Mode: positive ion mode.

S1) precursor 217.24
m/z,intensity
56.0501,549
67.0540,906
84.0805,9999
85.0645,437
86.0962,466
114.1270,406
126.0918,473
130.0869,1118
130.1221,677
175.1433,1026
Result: Unknown. Retention time: 636 s.

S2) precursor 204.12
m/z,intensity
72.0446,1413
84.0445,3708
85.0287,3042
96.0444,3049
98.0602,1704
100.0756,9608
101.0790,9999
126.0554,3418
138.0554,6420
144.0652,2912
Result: Small ions: 144.0652 C6H10NO3+. Retention time: 633 s.

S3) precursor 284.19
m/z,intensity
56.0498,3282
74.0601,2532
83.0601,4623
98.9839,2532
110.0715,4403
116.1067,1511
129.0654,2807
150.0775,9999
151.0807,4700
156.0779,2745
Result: Small ions: 110.0715 C5H8N3+, 83.0601 C4H7N2+, 74.0601 C3H8NO+, 56.0498 C3H6N+. Commonly read as 110.0715 (histidine immonium), though other structures fit. Retention time: 723 s.

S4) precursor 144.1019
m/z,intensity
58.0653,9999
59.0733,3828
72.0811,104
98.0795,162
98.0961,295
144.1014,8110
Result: Small ions: 58.0653 C3H8N+. Retention time: 671 s.

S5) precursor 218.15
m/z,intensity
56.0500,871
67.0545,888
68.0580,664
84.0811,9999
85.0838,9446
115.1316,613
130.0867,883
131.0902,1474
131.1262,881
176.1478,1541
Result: Small ions: 130.0867 C6H12NO2+, 84.0811 C5H10N+, 67.0545 C5H7+. Commonly read as 84.0811 (lysine or pipecolate immonium), though other structures fit. Retention time: 630 s.

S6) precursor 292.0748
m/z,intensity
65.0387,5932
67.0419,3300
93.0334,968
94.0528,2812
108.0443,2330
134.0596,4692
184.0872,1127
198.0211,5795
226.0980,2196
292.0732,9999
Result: Small ions: 134.0596 C8H8NO+, 108.0443 C6H6NO+, 93.0334 C6H5O+, 65.0387 C5H5+. Retention time: 703 s.

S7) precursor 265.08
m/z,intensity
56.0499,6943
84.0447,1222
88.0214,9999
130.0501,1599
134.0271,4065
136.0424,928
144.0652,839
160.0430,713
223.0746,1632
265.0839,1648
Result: Small ions: 144.0652 C6H10NO3+, 130.0501 C5H8NO3+, 84.0447 C4H6NO+, 56.0499 C3H6N+. Retention time: 673 s.

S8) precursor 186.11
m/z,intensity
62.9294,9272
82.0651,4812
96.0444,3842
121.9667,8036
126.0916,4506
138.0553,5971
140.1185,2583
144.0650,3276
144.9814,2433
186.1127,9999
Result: Small ions: 140.1185 C7H14N3+. Retention time: 631 s.

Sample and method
Source: Homo sapiens
MS platform: Q Exactive
Run details: extract: chloroform/methanol/water (1:3:1); smoking: ExSmoker; method: pHILIC, Q Exactive, positive mode MS/MS; clinical group: resistant hypertension patients; material: urine
Data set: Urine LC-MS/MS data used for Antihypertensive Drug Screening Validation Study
